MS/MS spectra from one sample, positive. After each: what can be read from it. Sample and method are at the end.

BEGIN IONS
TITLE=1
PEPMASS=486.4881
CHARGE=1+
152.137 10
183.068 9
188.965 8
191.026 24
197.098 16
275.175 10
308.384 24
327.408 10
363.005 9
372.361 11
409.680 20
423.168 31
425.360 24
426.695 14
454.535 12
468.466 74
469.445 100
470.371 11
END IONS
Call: Tentative composition C30H64NO3+. A better scan would help confirm this. RT = 3678 s

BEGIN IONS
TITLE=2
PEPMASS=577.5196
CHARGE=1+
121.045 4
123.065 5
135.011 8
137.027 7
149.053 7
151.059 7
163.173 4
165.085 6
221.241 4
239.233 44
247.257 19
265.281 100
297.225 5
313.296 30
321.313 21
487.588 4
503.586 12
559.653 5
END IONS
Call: The ion is C37H69O4+. A better scan would help confirm this. RT = 3676 s

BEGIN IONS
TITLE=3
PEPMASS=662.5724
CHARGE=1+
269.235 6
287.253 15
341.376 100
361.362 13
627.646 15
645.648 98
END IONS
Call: Tentative composition C41H76NO5+. A better scan would help confirm this. Much of the strong signal is not assigned to this ion. RT = 3702 s

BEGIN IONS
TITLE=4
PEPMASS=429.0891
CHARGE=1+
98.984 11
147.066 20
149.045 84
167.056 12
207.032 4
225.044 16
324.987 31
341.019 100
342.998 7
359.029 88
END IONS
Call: Reads as siloxane background ion. (p = 0.95). RT = 3688 s

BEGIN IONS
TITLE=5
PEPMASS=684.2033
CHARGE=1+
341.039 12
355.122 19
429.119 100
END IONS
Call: Reads as siloxane background ion. A better scan would help confirm this. (p = 0.93). RT = 3674 s

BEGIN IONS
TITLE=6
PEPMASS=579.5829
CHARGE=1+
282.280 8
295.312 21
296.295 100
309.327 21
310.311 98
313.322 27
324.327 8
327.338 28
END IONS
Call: Likely N-[2-(heptadecanoylamino)ethyl]octadecanamide, CCCCCCCCCCCCCCCCCC(=O)NCCNC(=O)CCCCCCCCCCCCCCCC or a close isomer (C37H74N2O2, [M+H]+). Likely class: Fatty Acyls. (p = 0.74). RT = 3700 s.
Peaks: 282.280 C18H36NO+; 295.312 C19H39N2+; 296.295 C19H38NO+; 309.327 C20H41N2+; 310.311 C20H40NO+; 313.322 C19H41N2O+; 324.327 C21H42NO+; 327.338 C20H43N2O+
Chance of each structure for C37H74N2O2 [M+H]+: N-[2-(heptadecanoylamino)ethyl]octadecanamide, CCCCCCCCCCCCCCCCCC(=O)NCCNC(=O)CCCCCCCCCCCCCCCC: 74%; not listed: 26%

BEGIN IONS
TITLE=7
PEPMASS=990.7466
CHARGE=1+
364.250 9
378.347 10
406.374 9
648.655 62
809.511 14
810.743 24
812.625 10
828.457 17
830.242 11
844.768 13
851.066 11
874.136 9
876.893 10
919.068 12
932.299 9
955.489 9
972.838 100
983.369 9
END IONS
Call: Tentative composition C54H104NO14+. Another ion of the same compound would help confirm this. RT = 3692 s

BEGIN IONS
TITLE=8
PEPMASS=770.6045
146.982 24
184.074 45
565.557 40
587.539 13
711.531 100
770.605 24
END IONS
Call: Tentative composition C42H86NNaO7P+. Likely class: Glycerophospholipids. (p = 0.81). RT = 3665 s.
Peaks: 146.982 C2H5NaO4P+; 565.557 C37H73O3+; 711.531 C39H77NaO7P+ (loss of C3H9N); 770.605 C42H86NNaO7P+ (precursor)

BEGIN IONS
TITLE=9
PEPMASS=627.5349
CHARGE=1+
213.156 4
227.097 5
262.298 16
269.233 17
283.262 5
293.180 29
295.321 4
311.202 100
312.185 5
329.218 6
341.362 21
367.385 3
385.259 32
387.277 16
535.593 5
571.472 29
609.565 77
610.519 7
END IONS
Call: Tentative composition C41H71O4+. RT = 3672 s

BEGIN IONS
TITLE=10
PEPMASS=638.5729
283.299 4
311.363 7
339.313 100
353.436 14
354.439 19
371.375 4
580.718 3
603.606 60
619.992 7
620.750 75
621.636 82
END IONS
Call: The ion is C39H76NO5+. A better scan would help confirm this. Much of the strong signal is not assigned to this ion. RT = 3688 s

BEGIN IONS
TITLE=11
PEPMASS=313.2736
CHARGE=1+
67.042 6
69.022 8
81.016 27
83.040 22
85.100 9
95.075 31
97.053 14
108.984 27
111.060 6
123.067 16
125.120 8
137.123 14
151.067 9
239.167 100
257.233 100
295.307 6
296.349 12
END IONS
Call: The ion is C19H37O3+. A better scan would help confirm this. Much of the strong signal is not assigned to this ion. RT = 3666 s

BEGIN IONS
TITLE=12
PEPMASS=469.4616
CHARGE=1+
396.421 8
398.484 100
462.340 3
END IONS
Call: Tentative composition C30H61O3+. A better scan would help confirm this. Much of the strong signal is not assigned to this ion. RT = 3679 s

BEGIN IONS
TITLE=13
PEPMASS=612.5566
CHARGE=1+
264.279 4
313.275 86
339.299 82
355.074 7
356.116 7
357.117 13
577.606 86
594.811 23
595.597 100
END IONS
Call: Tentative composition C37H74NO5+. A better scan would help confirm this. Much of the strong signal is not assigned to this ion. RT = 3668 s

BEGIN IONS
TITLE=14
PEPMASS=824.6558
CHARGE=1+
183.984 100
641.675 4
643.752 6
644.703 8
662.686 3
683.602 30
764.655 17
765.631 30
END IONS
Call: Tentative composition C48H91NO7P+. A better scan would help confirm this. Much of the strong signal is not assigned to this ion. RT = 3697 s

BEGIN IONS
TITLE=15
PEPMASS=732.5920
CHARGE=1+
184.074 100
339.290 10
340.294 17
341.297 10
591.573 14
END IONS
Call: Tentative composition C41H83NO7P+. Likely class: Glycerophospholipids. (p = 0.81). RT = 3693 s.
Peaks: 184.074 C5H15NO4P+; 339.290 C21H39O3+; 591.573 C39H75O3+ (loss of C2H8NO4P)

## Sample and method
Source: Homo sapiens
Instrument: LTQ Orbitrap Velos
Study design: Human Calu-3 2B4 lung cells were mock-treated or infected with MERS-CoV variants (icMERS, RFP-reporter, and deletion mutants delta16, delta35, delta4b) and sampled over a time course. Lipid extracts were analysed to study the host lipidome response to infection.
This injection: time: 12 hours; material: Calu-3 2B4 cells; method: lipidomics, positive mode; treatment: mock infection
Title: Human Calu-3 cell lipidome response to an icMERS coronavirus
